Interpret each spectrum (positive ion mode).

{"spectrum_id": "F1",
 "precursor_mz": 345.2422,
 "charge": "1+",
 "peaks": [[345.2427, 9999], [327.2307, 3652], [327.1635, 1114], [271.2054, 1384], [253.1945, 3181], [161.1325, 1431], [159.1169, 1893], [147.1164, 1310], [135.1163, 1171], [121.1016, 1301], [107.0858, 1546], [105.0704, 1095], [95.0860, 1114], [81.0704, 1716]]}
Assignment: Fragments with one fitting formula: 161.1325 C12H17+, 159.1169 C12H15+, 147.1164 C11H15+, 121.1016 C9H13+, 107.0858 C8H11+, 105.0704 C8H9+, 95.0860 C7H11+, 81.0704 C6H9+. Observed at 3.5 min.

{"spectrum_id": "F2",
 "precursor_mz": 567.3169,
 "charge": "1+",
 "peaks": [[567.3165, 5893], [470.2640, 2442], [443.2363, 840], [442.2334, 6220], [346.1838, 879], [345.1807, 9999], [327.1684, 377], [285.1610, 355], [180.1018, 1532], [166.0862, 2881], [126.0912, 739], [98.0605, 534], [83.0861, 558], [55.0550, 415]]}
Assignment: Fragments with one fitting formula: 126.0912 C7H12NO+, 98.0605 C5H8NO+, 83.0861 C6H11+. Observed at 3.6 min.

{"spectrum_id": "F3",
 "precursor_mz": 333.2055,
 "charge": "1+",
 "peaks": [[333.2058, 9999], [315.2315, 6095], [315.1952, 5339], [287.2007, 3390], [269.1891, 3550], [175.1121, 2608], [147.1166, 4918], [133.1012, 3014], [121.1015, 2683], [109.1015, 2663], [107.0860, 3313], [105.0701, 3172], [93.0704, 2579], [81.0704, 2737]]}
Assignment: Mass differences fit H2O to 315.1952, CH2O2 to 287.2007, CH2O2 + H2O to 269.1891. Peaks explained: 315.1952 C20H27O3+, 287.2007 C19H27O2+, 147.1166 C11H15+. Ion C20H29O4+, likely [M+H]+ of C20H28O4; structure open. Observed at 3.6 min.

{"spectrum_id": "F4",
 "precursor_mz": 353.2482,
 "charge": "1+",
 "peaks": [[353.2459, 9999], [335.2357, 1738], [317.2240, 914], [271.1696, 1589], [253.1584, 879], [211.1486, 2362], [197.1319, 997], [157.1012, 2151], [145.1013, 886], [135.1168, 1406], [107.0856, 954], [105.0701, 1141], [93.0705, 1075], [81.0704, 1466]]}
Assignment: Assigned ions: 271.1696 C18H23O2+, 211.1486 C16H19+, 157.1012 C12H13+. Ion C24H33O2+, likely [M+H-2H2O]+ of C24H36O4; structure open. Observed at 3.6 min.

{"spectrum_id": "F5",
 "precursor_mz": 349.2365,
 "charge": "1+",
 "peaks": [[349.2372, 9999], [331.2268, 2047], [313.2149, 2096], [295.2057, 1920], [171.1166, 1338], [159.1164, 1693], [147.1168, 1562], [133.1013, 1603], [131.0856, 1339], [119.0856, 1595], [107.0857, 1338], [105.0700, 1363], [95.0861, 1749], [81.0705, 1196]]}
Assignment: Mass differences fit H2O to 331.2268, 2 H2O to 313.2149, 3 H2O to 295.2057. Fragment formulas: 331.2268 C21H31O3+, 295.2057 C21H27O+, 159.1164 C12H15+, 133.1013 C10H13+, 119.0856 C9H11+, 95.0861 C7H11+. The ion is C21H33O4+. Observed at 3.6 min.

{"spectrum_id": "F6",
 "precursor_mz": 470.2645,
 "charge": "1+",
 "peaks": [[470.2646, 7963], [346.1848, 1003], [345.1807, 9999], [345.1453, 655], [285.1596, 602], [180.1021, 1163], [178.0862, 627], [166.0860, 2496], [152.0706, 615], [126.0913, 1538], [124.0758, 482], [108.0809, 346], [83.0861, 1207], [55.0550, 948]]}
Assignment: Fragments with one fitting formula: 152.0706 C8H10NO2+, 126.0913 C7H12NO+, 83.0861 C6H11+. Tentative formulas, best first: C26H36N3O5+, score 0.46. Observed at 3.6 min.

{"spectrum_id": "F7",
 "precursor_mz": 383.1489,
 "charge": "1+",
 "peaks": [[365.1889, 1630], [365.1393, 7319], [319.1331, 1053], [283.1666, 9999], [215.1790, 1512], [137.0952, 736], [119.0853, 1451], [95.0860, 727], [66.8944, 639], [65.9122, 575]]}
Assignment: Mass differences fit H2O to 365.1393, CH2O2 + H2O to 319.1331. Peaks explained: 365.1393 C17H26NaO5S+, 215.1790 C16H23+. Tentative composition C17H28NaO6S+. Observed at 3.6 min.

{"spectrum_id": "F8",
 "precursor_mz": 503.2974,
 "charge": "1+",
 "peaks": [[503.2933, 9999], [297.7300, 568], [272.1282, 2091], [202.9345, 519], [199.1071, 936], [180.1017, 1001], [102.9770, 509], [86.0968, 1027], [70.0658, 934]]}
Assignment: Fragments with one fitting formula: 86.0968 C5H12N+, 70.0658 C4H8N+. Observed at 3.6 min.

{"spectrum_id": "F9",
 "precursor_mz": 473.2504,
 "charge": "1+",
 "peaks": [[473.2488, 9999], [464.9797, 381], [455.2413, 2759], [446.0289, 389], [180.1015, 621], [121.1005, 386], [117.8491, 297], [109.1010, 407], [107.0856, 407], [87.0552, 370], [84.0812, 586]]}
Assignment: Mass differences fit H2O to 455.2413. Fragments with one fitting formula: 109.1010 C8H13+, 107.0856 C8H11+, 87.0552 C3H7N2O+, 84.0812 C5H10N+. Tentative formulas, best first: C23H33N6O5+, score 0.38. Observed at 3.7 min.

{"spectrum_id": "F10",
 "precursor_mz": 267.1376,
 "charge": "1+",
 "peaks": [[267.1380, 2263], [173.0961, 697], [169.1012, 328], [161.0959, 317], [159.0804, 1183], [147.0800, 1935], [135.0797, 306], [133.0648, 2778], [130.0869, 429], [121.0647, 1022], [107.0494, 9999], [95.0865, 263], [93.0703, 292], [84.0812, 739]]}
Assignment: Ion C18H19O2+, likely [M+H]+ of C18H18O2; structure open. Observed at 3.7 min.
Ranked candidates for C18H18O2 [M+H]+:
4b,5,6,10b,11,12-hexahydrochrysene-2,8-diol, Oc1ccc2c(c1)CCC1c3ccc(O)cc3CCC21 8%
Oc1ccc2c(c1)CCC1(C2)Cc2ccc(O)cc2C1 5%
Oc1ccc2c(c1)CC1(CC2)Cc2ccc(O)cc2C1 4%
other 83%

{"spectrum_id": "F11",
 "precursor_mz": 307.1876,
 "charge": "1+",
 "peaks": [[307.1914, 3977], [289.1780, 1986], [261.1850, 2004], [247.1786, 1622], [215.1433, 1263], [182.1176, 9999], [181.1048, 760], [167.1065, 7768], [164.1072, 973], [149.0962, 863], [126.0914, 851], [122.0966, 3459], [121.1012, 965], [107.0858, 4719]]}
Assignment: Mass differences fit H2O to 289.1780. Fragments: 261.1850 C17H25O2+, 167.1065 C10H15O2+, 107.0858 C8H11+. Tentative composition C18H27O4+. Observed at 3.7 min.

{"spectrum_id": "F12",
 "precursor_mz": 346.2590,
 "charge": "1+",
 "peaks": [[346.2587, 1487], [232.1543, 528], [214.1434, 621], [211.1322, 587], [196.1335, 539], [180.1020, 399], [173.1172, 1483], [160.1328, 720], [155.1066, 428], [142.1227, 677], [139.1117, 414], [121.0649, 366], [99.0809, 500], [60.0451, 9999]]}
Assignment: Fragments with one fitting formula: 173.1172 C9H17O3+, 142.1227 C8H16NO+. Observed at 3.7 min.

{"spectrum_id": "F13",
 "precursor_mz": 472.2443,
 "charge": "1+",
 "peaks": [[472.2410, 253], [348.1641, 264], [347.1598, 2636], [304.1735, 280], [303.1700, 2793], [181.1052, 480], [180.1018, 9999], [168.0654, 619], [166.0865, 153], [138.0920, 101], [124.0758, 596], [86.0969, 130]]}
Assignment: Fragments with one fitting formula: 168.0654 C8H10NO3+, 124.0758 C7H10NO+. Tentative formulas, best first: C25H34N3O6+, score 0.41. Observed at 3.8 min.

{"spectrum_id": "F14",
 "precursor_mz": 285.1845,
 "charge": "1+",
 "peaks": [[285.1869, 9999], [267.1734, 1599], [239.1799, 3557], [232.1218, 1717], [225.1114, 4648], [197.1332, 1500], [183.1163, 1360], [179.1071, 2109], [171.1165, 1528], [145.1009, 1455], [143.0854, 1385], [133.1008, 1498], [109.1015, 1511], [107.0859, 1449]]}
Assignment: Mass differences fit H2O to 267.1734, CH2O2 to 239.1799. Fragments: 239.1799 C18H23+, 197.1332 C15H17+, 179.1071 C11H15O2+, 171.1165 C13H15+, 133.1008 C10H13+, 109.1015 C8H13+. The ion is C19H25O2+. Observed at 3.8 min.

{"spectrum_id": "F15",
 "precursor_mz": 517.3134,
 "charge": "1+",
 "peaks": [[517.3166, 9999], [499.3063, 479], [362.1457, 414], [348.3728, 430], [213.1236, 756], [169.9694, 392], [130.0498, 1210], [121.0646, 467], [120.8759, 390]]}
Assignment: Tentative composition C28H46NaO7+. A better scan would help confirm this. Observed at 3.8 min.

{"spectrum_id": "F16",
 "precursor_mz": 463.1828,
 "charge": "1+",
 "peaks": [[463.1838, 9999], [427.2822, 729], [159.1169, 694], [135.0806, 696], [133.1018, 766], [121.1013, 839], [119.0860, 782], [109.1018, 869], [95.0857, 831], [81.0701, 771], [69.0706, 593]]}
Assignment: Tentative composition C24H28N2NaO6+. A better scan would help confirm this. Observed at 3.8 min.

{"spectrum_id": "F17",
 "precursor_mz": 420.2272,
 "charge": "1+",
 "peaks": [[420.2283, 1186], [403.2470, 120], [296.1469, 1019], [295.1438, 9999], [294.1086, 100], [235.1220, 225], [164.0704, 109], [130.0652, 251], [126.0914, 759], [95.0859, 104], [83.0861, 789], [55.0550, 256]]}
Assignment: Fragment formulas: 295.1438 C18H19N2O2+, 83.0861 C6H11+. Ion C25H30N3O3+, likely [M+H]+ of C25H29N3O3; structure open. Observed at 3.8 min.

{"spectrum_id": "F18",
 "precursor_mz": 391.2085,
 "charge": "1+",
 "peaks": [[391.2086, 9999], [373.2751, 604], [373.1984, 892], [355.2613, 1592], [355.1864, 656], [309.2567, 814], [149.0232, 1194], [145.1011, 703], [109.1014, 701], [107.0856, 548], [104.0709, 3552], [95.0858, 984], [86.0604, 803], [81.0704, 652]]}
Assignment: Mass differences fit H2O to 373.1984. The ion is C20H32NaO6+. A better scan would help confirm this. Observed at 3.8 min.

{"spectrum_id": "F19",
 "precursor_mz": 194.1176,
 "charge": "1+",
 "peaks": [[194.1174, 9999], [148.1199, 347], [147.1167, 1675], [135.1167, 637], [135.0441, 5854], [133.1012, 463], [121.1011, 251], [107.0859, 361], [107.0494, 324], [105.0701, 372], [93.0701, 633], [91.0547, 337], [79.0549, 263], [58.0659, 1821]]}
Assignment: Mass differences fit C3H9N to 135.0441. Peaks explained: 135.0441 C8H7O2+, 58.0659 C3H8N+. [M]+ of C11H16NO2; best candidate, uncertain: (4-carboxyphenyl)methyl-trimethylazanium, C[N+](C)(C)Cc1ccc(C(=O)O)cc1. Observed at 3.8 min.
Ranked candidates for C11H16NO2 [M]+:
(4-carboxyphenyl)methyl-trimethylazanium, C[N+](C)(C)Cc1ccc(C(=O)O)cc1 51%
(3-carboxyphenyl)methyl-trimethylazanium, C[N+](C)(C)Cc1cccc(C(=O)O)c1 6%
other 43%

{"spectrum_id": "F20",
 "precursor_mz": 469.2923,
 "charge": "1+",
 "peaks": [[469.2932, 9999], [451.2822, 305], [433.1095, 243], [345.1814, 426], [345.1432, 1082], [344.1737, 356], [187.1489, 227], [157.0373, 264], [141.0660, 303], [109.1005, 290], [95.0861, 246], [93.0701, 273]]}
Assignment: Mass differences fit H2O to 451.2822. The ion is C27H42NaO5+. Another ion of the same compound would help confirm this. Observed at 3.8 min.

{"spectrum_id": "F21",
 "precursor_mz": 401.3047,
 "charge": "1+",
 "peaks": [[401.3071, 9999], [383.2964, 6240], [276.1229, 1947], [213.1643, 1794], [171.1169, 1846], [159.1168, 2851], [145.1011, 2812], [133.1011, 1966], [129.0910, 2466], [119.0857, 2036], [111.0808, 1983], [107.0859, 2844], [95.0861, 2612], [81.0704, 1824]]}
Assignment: The ion is C26H41O3+. Observed at 3.8 min.

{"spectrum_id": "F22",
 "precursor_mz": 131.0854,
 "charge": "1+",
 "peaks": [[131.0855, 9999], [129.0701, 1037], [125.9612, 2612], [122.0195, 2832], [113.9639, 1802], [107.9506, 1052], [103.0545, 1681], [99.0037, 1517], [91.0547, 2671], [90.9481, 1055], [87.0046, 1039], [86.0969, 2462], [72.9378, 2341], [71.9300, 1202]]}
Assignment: Mass differences fit C2H4 to 103.0545. Fragments with one fitting formula: 129.0701 C10H9+, 103.0545 C8H7+, 91.0547 C7H7+. Observed at 3.9 min.

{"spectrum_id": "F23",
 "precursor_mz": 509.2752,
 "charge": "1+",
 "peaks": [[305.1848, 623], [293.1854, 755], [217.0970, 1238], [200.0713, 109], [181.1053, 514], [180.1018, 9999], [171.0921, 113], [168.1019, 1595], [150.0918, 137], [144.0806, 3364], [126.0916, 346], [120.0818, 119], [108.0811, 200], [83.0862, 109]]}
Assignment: Fragments with one fitting formula: 144.0806 C10H10N+. Tentative formulas, best first: C28H37N4O5+, score 0.30. Observed at 3.9 min.

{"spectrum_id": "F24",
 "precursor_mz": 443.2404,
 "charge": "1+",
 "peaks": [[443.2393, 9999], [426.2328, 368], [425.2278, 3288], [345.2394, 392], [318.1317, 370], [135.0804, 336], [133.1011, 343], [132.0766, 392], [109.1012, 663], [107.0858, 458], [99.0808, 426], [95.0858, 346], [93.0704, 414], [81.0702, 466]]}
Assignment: Assigned ions: 109.1012 C8H13+, 81.0702 C6H9+. Tentative composition C24H36NaO6+. Observed at 3.9 min.

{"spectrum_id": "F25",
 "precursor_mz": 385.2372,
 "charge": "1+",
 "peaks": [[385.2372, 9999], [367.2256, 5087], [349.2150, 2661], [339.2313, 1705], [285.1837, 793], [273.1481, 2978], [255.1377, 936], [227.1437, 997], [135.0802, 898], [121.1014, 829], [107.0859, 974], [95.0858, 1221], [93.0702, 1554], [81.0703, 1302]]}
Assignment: Mass differences fit CH2O2 to 339.2313. Fragment formulas: 339.2313 C23H31O2+, 273.1481 C17H21O3+, 93.0702 C7H9+. The ion is C24H33O4+. Observed at 4.0 min.

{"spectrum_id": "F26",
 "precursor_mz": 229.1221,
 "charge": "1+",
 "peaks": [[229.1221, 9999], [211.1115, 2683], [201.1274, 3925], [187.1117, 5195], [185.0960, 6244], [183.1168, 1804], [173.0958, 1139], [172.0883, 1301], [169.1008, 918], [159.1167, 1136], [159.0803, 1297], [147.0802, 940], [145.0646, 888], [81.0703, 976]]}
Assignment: Mass differences fit H2O to 211.1115, CO to 201.1274, C2H2O to 187.1117, CH2O2 to 183.1168. Fragments with one fitting formula: 169.1008 C13H13+, 159.1167 C12H15+, 81.0703 C6H9+. Observed at 4.0 min.

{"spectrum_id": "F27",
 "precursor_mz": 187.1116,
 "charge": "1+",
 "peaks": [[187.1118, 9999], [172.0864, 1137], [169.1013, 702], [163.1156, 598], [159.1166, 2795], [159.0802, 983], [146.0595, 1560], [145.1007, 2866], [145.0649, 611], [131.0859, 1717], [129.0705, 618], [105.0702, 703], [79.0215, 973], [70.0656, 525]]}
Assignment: Mass differences fit H2O to 169.1013, CO to 159.1166, C2H4 to 159.0802, C2H2O to 145.1007. Fragments with one fitting formula: 169.1013 C13H13+, 159.1166 C12H15+, 131.0859 C10H11+, 129.0705 C10H9+, 105.0702 C8H9+. Observed at 4.0 min.

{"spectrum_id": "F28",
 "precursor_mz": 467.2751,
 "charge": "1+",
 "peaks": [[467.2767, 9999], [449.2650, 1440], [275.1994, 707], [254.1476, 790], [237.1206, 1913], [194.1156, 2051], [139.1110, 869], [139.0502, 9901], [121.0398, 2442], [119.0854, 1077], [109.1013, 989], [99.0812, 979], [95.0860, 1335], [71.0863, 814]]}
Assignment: Mass differences fit H2O to 449.2650. Tentative composition C24H39N2O7+. A better scan would help confirm this. Observed at 4.0 min.

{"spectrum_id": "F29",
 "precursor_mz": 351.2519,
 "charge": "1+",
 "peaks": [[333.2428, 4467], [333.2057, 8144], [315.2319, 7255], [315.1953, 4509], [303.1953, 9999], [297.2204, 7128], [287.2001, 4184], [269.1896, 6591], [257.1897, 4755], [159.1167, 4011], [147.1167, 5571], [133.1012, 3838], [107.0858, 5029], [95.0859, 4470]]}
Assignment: Mass differences fit H2O to 333.2428, 2 H2O to 315.2319, 3 H2O to 297.2204. Assigned ions: 315.2319 C21H31O2+, 303.1953 C19H27O3+. Tentative composition C21H35O4+. Observed at 4.0 min.
Ranked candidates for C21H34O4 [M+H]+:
3alpha,20alpha,21-Trihydroxy-5beta-pregnane-11-one, CC12CC(=O)C3C(CCC4CC(O)CCC43C)C1CCC2C(O)CO 13%
Pregnanetriolone, CC(O)C1(O)CCC2C3CCC4CC(O)CCC4(C)C3C(=O)CC21C 6%
other 81%

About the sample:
Organism: Rattus norvegicus
Acquired on: Q Exactive
Strain: Sprague Dawley
Time: time point 2
Latitude and longitude as deposited: 42.06 N, 87.67 W
Material: feces
Treatment: prebiotic diet (GOS and polydextrose)
Method: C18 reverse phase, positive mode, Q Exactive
Extract: methanol-water methanol-water (1:1)
Dataset: ONR Primary - Stool and Plasma
Keywords: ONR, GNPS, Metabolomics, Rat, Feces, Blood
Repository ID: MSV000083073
